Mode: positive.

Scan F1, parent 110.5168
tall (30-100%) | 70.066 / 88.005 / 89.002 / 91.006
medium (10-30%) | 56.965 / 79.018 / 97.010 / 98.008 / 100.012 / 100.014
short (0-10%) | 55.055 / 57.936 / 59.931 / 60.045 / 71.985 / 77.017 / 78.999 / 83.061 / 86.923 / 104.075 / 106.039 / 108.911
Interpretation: No confident formula. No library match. Observed at 15.2 min.

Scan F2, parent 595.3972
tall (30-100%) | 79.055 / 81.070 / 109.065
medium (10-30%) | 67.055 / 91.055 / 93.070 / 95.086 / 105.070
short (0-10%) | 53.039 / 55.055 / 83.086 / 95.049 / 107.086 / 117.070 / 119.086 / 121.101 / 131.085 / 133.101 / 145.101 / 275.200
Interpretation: Formula candidates: C37H55O6+ (score 0.74, explains 100%). Under C37H55O6+: peaks explained: 275.200 C18H27O2+, 145.101 C11H13+, 133.101 C10H13+, 131.085 C10H11+, 121.101 C9H13+, 119.086 C9H11+, 117.070 C9H9+, 109.065 C7H9O+, 107.086 C8H11+, 105.070 C8H9+, 95.086 C7H11+, 95.049 C6H7O+, 93.070 C7H9+, 91.055 C7H7+, 83.086 C6H11+, 81.070 C6H9+, 79.055 C6H7+, 67.055 C5H7+, 55.055 C4H7+, 53.039 C4H5+. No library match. Observed at 17.3 min.

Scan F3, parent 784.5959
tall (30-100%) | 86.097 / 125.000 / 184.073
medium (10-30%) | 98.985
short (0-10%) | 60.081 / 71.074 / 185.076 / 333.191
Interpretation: By mass alone: 86.097 C5H12N+, 60.081 C3H10N+. No confident formula. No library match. Observed at 16.0 min.

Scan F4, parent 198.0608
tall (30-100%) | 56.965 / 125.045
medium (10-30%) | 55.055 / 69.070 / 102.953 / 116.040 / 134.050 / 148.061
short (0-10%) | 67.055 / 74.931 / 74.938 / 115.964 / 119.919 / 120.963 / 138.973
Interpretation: By mass alone: 148.061 C5H10NO4+, 69.070 C5H9+, 67.055 C5H7+, 55.055 C4H7+. No confident formula. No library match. Observed at 12.6 min.

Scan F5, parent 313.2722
tall (30-100%) | 57.034 [C3H5O+] / 57.071 [C4H9+] / 71.086 [C5H11+] / 85.102 [C6H13+] / 313.273 [precursor]
medium (10-30%) | 55.055 [C4H7+] / 67.055 [C5H7+] / 69.070 [C5H9+] / 81.070 [C6H9+] / 83.086 [C6H11+] / 95.086 [C7H11+] / 97.102 [C7H13+] / 109.101 [C8H13+]
short (0-10%) | 89.060 / 257.247 [C16H33O2+ loss of C3H4O]
Interpretation: Probably MG 16:0, C19H38O4, as [M+H-H2O]+. (p = 0.84). Observed at 17.5 min.

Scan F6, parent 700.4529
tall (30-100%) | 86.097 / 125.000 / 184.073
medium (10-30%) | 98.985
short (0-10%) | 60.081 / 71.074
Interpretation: Formula candidates: C37H67NO9P+ (score 0.64, explains 100%). The first would be C37H66NO9P as [M+H]+. Under C37H67NO9P+: fragment formulas: 184.073 C5H15NO4P+, 125.000 C2H6O4P+, 98.985 H4O4P+, 86.097 C5H12N+, 60.081 C3H10N+. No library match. Observed at 14.8 min.

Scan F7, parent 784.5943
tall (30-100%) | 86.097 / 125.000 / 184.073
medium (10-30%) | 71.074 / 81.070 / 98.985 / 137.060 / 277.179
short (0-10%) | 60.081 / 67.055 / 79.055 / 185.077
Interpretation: By mass alone: 86.097 C5H12N+, 81.070 C6H9+, 67.055 C5H7+, 60.081 C3H10N+. No confident formula. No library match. Observed at 15.0 min.

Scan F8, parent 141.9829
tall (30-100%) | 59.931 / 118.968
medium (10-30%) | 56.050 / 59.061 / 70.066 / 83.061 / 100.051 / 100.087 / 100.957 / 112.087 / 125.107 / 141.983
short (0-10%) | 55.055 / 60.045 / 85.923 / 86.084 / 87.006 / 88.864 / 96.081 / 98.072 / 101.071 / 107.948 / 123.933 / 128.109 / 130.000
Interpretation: No confident formula. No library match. Observed at 16.2 min.

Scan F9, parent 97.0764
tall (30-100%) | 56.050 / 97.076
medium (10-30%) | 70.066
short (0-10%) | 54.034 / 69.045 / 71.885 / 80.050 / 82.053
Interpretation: Mass differences fit NH3 to 80.050, HCN to 70.066, C2H4 to 69.045. By mass alone: 80.050 C5H6N+, 70.066 C4H8N+, 69.045 C3H5N2+, 56.050 C3H6N+, 54.034 C3H4N+. Commonly read as 70.066 (proline immonium), though other structures fit. No confident formula. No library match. Observed at 14.8 min.

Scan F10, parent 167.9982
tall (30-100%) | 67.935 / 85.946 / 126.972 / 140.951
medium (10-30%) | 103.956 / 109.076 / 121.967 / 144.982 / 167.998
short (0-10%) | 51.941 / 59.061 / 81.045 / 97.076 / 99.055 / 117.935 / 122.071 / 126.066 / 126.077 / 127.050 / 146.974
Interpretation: Reads as inorganic or metal-containing ion. (p = 0.80). Observed at 16.5 min.

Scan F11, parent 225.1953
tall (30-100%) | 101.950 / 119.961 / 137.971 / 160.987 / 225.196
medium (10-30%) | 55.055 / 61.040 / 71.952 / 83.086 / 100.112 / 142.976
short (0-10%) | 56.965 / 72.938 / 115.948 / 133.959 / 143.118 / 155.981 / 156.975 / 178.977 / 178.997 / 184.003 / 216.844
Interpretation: Ion formula C13H25N2O+; adduct and structure open. Much of the strong signal is not assigned to this ion. Observed at 12.9 min.

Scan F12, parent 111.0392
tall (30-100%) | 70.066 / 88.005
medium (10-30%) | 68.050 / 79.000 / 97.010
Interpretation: No confident formula. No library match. Observed at 16.6 min.

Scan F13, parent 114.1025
tall (30-100%) | 72.081 [C4H10N+ loss of CH2N2] / 114.103 [precursor]
medium (10-30%) | 55.055 [C4H7+ loss of CH5N3] / 70.066 [C4H8N+ loss of CH4N2] / 71.030
short (0-10%) | 56.050 [C3H6N+ loss of C2H6N2] / 58.066 [C3H8N+ loss of C2H4N2] / 60.045 / 60.056 / 68.050 [C4H6N+ loss of CH6N2] / 69.045 [C3H5N2+ loss of C2H7N] / 69.070 / 71.069 / 72.938 / 74.048 / 79.055 / 84.064 / 86.097 / 91.001 / 96.081 / 97.076 [C5H9N2+ loss of NH3] / 97.084
Interpretation: Likely formula C5H11N3 ([M+H]+, ion C5H12N3+). (p = 0.75). Observed at 16.5 min.

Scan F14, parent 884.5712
tall (30-100%) | 67.055 [C5H7+] / 79.055 [C6H7+] / 81.070 [C6H9+] / 91.055 [C7H7+] / 93.070 [C7H9+] / 105.070 [C8H9+] / 275.200
medium (10-30%) | 69.070 [C5H9+] / 71.050 [C4H7O+] / 83.086 [C6H11+] / 95.049 [C6H7O+] / 95.086 [C7H11+] / 107.086 [C8H11+] / 109.065 [C7H9O+] / 117.070 [C9H9+] / 119.086 [C9H11+] / 121.101 [C9H13+] / 131.086 [C10H11+] / 133.101 [C10H13+] / 145.101 [C11H13+] / 147.117 [C11H15+] / 149.096 [C10H13O+] / 159.117 [C12H15+] / 163.112 [C11H15O+] / 165.127 [C11H17O+] / 307.226 / 349.237 / 381.263 [C22H37O5+]
short (0-10%) | 65.039 [C5H5+] / 123.081 [C8H11O+] / 135.116 [C10H15+] / 149.132 [C11H17+] / 163.148 [C12H19+] / 247.206 [C17H27O+] / 257.190 [C18H25O+] / 293.210
Interpretation: Likely formula C47H78O14 ([M+NH4]+, ion C47H82NO14+). (p = 0.83). Observed at 18.0 min.

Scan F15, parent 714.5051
tall (30-100%) | 57.070 [C4H9+] / 67.055 [C5H7+] / 69.070 [C5H9+] / 71.086 [C5H11+] / 79.055 [C6H7+] / 81.070 [C6H9+] / 91.055 [C7H7+] / 93.070 [C7H9+] / 95.086 [C7H11+] / 109.101 [C8H13+] / 121.101 [C9H13+] / 184.073 [C5H15NO4P+] / 573.487
medium (10-30%) | 55.055 [C4H7+] / 83.086 [C6H11+] / 85.102 [C6H13+] / 86.097 [C5H12N+] / 95.050 [C6H7O+] / 105.070 [C8H9+] / 107.086 [C8H11+] / 123.117 [C9H15+] / 125.000 [C2H6O4P+] / 133.101 [C10H13+] / 135.117 [C10H15+] / 239.237 [C16H31O+] / 304.263
short (0-10%) | 65.039 [C5H5+] / 97.102 [C7H13+] / 98.985 [H4O4P+] / 117.070 [C9H9+] / 119.086 [C9H11+] / 131.085 [C10H11+] / 147.117 [C11H15+] / 149.132 [C11H17+] / 261.221 [C18H29O+] / 313.273
Interpretation: Ion formula C39H73NO8P+; adduct and structure open. (p = 1.00). Observed at 15.5 min.

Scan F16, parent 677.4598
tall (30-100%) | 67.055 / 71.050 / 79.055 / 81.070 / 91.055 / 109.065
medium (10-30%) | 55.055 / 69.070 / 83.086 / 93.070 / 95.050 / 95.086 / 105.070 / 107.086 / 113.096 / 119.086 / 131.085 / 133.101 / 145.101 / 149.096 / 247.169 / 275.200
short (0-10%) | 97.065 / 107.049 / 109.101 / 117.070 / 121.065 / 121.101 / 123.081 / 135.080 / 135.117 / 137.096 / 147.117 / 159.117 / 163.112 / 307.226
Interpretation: By mass alone: 163.112 C11H15O+, 149.096 C10H13O+, 147.117 C11H15+, 135.117 C10H15+, 133.101 C10H13+, 131.085 C10H11+, 123.081 C8H11O+, 121.101 C9H13+, 121.065 C8H9O+, 119.086 C9H11+, 117.070 C9H9+, 113.096 C7H13O+, 109.101 C8H13+, 109.065 C7H9O+, 107.086 C8H11+, 107.049 C7H7O+, 105.070 C8H9+, 97.065 C6H9O+, 95.086 C7H11+, 95.050 C6H7O+, 93.070 C7H9+, 91.055 C7H7+, 83.086 C6H11+, 81.070 C6H9+, 79.055 C6H7+, 71.050 C4H7O+, 69.070 C5H9+, 67.055 C5H7+, 55.055 C4H7+. Commonly read as 91.055 (benzyl or tropylium), though other structures fit. No confident formula. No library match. Observed at 17.3 min.

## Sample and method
Sample origin: Arabidopsis thaliana
MS platform: Q Exactive
Method: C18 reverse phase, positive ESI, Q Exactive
Extract: methanol-water (1:1)
Material: leaves
Genotype: wild type (Col)
Time: 3 h after wounding
Treatment: wounding
Setting: ambient light
Title: Athaliana WT mutant 0-6h positive mode
MassIVE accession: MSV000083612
